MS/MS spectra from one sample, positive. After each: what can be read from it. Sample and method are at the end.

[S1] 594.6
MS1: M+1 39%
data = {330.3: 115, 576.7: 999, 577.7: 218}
Likely inorganic or metal-containing ion. Elutes at 6292 s. Collision energy 35.

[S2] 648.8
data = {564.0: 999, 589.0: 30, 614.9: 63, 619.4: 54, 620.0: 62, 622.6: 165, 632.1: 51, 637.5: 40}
Likely inorganic or metal-containing ion. The spectrum may be mixed. Elutes at 1852 s. Collision energy 35.

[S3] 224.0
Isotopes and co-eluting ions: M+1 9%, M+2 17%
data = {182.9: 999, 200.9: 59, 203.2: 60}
Likely inorganic or metal-containing ion. Elutes at 6310 s. Collision energy 35.

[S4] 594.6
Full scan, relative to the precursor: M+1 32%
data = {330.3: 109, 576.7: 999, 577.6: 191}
Likely inorganic or metal-containing ion. Elutes at 6293 s. Collision energy 35.

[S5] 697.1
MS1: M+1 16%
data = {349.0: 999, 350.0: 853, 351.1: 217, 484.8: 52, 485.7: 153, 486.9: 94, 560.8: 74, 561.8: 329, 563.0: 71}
Likely inorganic or metal-containing ion. This scan alone may not settle the call. Elutes at 1124 s. Collision energy 35.

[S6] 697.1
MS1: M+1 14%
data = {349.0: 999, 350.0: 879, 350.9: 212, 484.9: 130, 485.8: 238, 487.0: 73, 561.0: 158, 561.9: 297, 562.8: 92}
Likely inorganic or metal-containing ion. Elutes at 1123 s. Collision energy 35.

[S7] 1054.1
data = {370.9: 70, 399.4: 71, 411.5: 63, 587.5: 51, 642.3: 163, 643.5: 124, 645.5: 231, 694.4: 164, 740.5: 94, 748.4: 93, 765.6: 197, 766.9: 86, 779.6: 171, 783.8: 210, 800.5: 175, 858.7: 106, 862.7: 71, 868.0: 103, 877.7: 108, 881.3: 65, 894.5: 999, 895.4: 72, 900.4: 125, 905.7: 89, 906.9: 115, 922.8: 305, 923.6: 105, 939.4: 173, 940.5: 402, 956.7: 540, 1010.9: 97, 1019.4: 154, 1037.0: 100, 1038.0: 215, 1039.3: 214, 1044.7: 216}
Likely multiply charged ion. Another ion of the same compound would help confirm this. Elutes at 2890 s. Collision energy 35.

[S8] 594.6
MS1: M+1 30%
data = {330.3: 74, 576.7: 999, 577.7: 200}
Likely inorganic or metal-containing ion. Elutes at 6294 s. Collision energy 35.

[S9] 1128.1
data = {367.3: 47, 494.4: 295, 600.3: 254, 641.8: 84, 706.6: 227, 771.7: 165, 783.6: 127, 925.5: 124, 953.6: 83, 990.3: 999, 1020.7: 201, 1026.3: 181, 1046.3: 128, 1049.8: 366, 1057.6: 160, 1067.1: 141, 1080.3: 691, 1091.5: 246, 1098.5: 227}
Likely multiply charged ion. Another ion of the same compound would help confirm this. The spectrum may be mixed. Elutes at 2875 s. Collision energy 35.

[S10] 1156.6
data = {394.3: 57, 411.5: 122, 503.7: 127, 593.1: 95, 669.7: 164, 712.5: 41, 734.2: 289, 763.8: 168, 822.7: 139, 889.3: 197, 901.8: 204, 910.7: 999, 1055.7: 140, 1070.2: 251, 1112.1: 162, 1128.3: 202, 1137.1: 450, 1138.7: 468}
Likely multiply charged ion. Another ion of the same compound would help confirm this. The spectrum may be mixed. Elutes at 2925 s. Collision energy 35.

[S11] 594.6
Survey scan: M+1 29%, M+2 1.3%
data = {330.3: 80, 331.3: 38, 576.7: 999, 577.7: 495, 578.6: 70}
Likely inorganic or metal-containing ion. Elutes at 6296 s. Collision energy 35.

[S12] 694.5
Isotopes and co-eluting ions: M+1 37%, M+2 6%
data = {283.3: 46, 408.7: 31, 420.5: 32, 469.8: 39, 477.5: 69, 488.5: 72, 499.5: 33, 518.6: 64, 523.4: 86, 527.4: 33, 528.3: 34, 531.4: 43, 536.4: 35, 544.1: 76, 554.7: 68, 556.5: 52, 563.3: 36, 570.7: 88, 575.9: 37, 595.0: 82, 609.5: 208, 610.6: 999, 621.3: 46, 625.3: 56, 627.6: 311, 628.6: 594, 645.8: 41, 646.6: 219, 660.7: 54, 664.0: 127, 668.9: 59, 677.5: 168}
Likely inorganic or metal-containing ion. Elutes at 6063 s. Collision energy 35.

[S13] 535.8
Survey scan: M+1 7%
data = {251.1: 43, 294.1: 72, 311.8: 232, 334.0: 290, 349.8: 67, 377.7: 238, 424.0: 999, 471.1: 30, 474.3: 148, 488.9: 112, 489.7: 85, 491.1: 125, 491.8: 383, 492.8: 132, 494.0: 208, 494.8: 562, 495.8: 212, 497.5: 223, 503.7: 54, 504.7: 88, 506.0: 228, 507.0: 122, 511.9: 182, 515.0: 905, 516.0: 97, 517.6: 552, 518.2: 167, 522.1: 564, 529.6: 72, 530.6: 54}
Likely inorganic or metal-containing ion. Elutes at 6308 s. Collision energy 35.

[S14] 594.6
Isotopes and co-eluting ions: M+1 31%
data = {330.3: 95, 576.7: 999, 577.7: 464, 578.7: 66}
Likely inorganic or metal-containing ion. This scan alone may not settle the call. Elutes at 6297 s. Collision energy 35.

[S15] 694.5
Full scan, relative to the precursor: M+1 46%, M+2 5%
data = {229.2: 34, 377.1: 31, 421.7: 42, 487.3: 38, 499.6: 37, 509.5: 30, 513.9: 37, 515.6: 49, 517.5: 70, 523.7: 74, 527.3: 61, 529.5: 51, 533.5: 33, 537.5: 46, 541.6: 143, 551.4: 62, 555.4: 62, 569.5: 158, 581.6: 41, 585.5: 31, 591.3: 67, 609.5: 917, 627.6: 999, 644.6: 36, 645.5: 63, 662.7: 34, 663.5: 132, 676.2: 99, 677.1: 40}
Likely inorganic or metal-containing ion. Elutes at 6070 s. Collision energy 35.

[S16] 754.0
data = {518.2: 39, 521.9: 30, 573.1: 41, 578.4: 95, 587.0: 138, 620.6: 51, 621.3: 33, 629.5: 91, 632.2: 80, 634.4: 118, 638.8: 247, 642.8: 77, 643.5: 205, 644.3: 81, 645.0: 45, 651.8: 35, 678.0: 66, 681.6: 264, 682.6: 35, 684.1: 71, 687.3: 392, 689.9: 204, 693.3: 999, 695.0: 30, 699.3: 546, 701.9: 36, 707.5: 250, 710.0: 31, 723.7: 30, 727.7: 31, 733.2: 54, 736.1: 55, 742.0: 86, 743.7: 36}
Likely multiply charged ion. Another ion of the same compound would help confirm this. The spectrum may be mixed. Elutes at 2607 s. Collision energy 35.

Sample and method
Listed for the study as a whole: food metagenome, blank sample
MS platform: LTQ-FT (Thermo Fisher Scientific)
Run details: organism: food metagenome; food: Pork hum
Title: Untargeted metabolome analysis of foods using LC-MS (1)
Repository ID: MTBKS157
